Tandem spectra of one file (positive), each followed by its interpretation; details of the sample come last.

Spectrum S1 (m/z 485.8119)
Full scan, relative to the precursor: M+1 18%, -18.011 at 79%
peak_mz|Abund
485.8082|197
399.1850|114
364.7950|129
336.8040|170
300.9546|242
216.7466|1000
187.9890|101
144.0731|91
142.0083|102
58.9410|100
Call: Reads as inorganic or metal-containing ion. RT 225 s. Collision energy 40.

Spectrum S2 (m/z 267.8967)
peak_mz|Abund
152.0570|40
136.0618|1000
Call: Reads as inorganic or metal-containing ion. The spectrum may be mixed. RT 225 s. Collision energy 40.

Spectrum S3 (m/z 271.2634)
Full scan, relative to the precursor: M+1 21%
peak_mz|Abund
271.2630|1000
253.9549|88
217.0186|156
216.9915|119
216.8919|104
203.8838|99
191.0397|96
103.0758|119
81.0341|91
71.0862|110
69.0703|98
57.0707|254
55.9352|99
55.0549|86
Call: The ion is C17H35O2+. RT 226 s. Collision energy 40.

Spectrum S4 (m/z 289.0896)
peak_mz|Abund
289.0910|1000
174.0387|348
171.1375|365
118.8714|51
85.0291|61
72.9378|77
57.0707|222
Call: Low-mass fragments fit 85.0291 C4H5O2+, 57.0707 C4H9+. The spectrum may be mixed. RT 226 s. Collision energy 40.

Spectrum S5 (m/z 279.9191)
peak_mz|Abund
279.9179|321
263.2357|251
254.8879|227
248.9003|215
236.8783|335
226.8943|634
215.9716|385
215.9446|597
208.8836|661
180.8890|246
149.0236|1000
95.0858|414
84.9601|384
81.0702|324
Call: Unknown. The spectrum may be mixed. RT 226 s. Collision energy 40.

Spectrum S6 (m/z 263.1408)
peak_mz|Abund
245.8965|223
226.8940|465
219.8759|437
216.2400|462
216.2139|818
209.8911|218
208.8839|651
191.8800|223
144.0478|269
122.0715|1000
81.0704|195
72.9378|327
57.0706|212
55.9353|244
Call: Low-mass fragments fit 81.0704 C6H9+, 57.0706 C4H9+. RT 226 s. Collision energy 40.

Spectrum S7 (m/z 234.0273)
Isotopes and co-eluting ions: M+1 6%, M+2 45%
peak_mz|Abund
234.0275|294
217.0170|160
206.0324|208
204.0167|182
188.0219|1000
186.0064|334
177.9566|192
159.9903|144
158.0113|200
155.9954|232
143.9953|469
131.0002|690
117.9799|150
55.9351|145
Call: Reads as nickel adduct ion (NiC7H14NO4+). RT 226 s. Collision energy 40.

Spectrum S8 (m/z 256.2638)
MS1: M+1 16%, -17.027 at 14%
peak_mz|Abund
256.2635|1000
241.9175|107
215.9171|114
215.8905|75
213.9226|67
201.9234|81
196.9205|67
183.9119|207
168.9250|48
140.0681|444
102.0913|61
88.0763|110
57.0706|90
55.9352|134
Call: C16H34NO+; most likely C16H33NO as [M+H]+. No structure assigned. RT 226 s. Collision energy 40.

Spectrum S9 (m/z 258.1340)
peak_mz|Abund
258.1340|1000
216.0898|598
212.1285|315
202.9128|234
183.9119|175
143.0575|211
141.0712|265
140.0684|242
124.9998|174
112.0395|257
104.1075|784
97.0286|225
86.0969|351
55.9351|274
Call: Tentative composition C12H20NO5+. Another ion of the same compound would help confirm this. The spectrum may be mixed. RT 227 s. Collision energy 40.

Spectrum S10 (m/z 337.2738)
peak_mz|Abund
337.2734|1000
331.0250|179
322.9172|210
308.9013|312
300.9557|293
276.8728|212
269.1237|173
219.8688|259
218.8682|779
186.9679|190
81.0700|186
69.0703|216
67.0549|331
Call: The ion is C21H37O3+. Much of the strong signal is not assigned to this ion. The spectrum may be mixed. RT 227 s. Collision energy 40.

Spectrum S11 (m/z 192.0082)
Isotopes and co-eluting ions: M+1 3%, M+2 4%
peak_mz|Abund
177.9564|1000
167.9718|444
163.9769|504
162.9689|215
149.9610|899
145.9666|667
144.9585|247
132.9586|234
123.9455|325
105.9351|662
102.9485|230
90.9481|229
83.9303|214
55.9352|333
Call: Reads as inorganic or metal-containing ion. RT 227 s. Collision energy 40.

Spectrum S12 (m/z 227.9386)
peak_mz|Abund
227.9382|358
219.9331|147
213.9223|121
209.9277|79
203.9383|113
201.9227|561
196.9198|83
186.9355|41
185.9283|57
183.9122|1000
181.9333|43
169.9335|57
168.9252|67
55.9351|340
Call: Reads as inorganic or metal-containing ion. RT 227 s. Collision energy 40.

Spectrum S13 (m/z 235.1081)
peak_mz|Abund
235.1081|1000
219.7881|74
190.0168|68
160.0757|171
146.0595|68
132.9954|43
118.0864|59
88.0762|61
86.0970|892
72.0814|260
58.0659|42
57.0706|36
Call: C12H15N2O3+; most likely C12H14N2O3 as [M+H]+. No structure assigned. The spectrum may be mixed. RT 227 s. Collision energy 40.

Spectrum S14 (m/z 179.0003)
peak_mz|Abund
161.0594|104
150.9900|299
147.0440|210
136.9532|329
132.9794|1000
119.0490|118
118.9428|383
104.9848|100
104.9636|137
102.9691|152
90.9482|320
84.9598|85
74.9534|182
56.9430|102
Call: Reads as inorganic or metal-containing ion. The spectrum may be mixed. RT 227 s. Collision energy 40.

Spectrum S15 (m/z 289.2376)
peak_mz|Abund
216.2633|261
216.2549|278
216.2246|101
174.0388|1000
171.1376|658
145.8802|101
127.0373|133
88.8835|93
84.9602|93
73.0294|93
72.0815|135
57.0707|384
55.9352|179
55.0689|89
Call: Tentative composition C16H33O4+. The spectrum may be mixed. RT 227 s. Collision energy 40.

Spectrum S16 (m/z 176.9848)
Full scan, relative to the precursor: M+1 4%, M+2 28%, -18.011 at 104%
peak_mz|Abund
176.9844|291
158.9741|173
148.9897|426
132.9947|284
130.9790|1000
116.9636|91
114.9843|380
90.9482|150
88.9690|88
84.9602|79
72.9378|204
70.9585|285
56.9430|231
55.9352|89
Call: Reads as inorganic or metal-containing ion. RT 227 s. Collision energy 40.

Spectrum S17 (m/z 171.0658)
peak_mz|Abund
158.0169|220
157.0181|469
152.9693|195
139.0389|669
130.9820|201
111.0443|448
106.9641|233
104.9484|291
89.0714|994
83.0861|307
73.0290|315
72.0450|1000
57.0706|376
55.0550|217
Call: Losses from the precursor: CH4O to 139.0389, C2H4O2 to 111.0443. Low-mass fragments fit 111.0443 C6H7O2+, 89.0714 C3H9N2O+, 83.0861 C6H11+, 73.0290 C3H5O2+, 57.0706 C4H9+, 55.0550 C4H7+. The spectrum may be mixed. RT 228 s. Collision energy 40.

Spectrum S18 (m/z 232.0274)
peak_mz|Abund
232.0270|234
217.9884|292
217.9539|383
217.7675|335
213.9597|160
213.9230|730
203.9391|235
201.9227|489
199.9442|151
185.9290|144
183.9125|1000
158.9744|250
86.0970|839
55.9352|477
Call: Reads as inorganic or metal-containing ion. The spectrum may be mixed. RT 228 s. Collision energy 40.

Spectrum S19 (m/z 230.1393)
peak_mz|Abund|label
217.2174|134|
185.9101|71|
143.0899|1000|
142.0863|589|C7H12NO2+ (C4H8O2 lost)
125.0793|107|
124.0757|61|C7H10NO+
115.0590|77|
114.0553|104|C5H8NO2+
86.0968|73|C5H12N+
71.0691|346|
70.0658|670|C4H8N+
60.0815|169|C3H10N+
58.0658|136|C3H8N+
55.9351|64|
Call: The ion is C11H20NO4+. May be an in-source fragment. The spectrum may be mixed. RT 228 s. Collision energy 40.

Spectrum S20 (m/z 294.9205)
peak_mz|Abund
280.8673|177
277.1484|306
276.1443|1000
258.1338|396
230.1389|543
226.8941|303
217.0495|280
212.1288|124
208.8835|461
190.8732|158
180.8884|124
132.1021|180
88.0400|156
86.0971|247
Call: Reads as inorganic or metal-containing ion. This scan alone may not settle the call. The spectrum may be mixed. RT 228 s. Collision energy 40.

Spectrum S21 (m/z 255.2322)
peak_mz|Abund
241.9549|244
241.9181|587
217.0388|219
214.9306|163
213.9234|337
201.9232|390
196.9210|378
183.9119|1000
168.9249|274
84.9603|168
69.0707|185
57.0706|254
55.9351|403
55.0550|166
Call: Tentative composition C16H31O2+. The call may need more than this one scan. Much of the strong signal is not assigned to this ion. The spectrum may be mixed. RT 228 s. Collision energy 40.

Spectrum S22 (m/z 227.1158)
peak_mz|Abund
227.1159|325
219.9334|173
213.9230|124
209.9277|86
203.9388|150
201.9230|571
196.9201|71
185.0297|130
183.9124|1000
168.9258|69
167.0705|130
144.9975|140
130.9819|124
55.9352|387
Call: Reads as inorganic or metal-containing ion. The spectrum may be mixed. RT 228 s. Collision energy 40.

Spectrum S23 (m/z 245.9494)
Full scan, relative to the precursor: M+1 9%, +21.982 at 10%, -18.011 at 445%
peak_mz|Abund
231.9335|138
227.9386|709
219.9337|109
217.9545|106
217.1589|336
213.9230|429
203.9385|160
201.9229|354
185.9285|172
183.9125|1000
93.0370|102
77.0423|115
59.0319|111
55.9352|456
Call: Reads as inorganic or metal-containing ion. RT 228 s. Collision energy 40.

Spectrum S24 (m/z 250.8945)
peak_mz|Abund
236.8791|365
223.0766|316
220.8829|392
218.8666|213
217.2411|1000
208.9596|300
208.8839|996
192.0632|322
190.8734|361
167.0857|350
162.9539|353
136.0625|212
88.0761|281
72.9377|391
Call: Reads as inorganic or metal-containing ion. The spectrum may be mixed. RT 228 s. Collision energy 40.

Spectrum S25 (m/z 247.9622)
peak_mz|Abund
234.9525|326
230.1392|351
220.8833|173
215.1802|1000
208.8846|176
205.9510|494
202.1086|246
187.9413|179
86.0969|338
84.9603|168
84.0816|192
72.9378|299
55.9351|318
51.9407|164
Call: Reads as inorganic or metal-containing ion. The spectrum may be mixed. RT 228 s. Collision energy 40.

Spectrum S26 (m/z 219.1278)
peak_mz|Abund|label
202.1012|142|C8H16N3OS+ (NH3 lost)
191.1177|137|
177.9567|151|
160.0787|933|C7H14NOS+ (CH5N3 lost)
159.0951|445|C7H15N2S+ (CH4N2O lost)
158.9743|127|
148.0754|400|
130.9795|145|
118.9427|121|
118.0322|129|C4H8NOS+
90.9480|142|
90.0374|117|C3H8NS+
73.0654|174|C4H9O+
72.0814|1000|C4H10N+
Call: Tentative composition C8H19N4OS+. The call may need more than this one scan. The spectrum may be mixed. RT 229 s. Collision energy 40.

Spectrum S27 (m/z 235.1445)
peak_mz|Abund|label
235.1442|745|precursor
220.9067|52|
217.2583|89|
190.0175|69|
160.0759|162|C10H10NO+ (C3H9NO lost)
146.0598|86|C9H8NO+ (C4H11NO lost)
145.9910|50|
132.9959|84|
118.0864|49|C5H12NO2+
88.0760|61|C4H10NO+
86.0969|1000|C5H12N+
72.0814|299|C4H10N+
58.0659|40|C3H8N+
Call: Tentatively CC(O)CNCCc1c[nH]c2ccc(O)cc12 or a related isomer (C13H18N2O2, [M+H]+). The call may need more than this one scan. The spectrum may be mixed. RT 229 s. Collision energy 40.
Chance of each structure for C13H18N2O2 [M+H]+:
  0.38 CC(O)CNCCc1c[nH]c2ccc(O)cc12
  0.03 CC(CO)NCCc1c[nH]c2ccc(O)cc12
  0.59 something else

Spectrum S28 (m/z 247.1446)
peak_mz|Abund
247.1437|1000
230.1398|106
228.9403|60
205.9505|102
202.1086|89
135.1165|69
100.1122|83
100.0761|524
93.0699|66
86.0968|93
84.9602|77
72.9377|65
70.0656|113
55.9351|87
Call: Low-mass fragments fit 100.1122 C6H14N+, 100.0761 C5H10NO+, 93.0699 C7H9+, 86.0968 C5H12N+, 70.0656 C4H8N+. The spectrum may be mixed. RT 229 s. Collision energy 40.

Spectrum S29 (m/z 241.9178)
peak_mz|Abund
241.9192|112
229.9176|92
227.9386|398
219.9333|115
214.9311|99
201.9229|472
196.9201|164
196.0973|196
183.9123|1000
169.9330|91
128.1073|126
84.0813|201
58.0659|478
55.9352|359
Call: Reads as iron adduct ion (FeC3H6O7S+). The spectrum may be mixed. RT 229 s. Collision energy 40.

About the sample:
Sample origin: Triticum aestivum
MS platform: Thermo Q Exactive HF-X Orbitrap
Material: grain
Method: positive polarity, C18
Strain: Zhoumai 22
Extract: 80% methanol
Run details: cultivar: ZM22; sample source: wheat grains
Data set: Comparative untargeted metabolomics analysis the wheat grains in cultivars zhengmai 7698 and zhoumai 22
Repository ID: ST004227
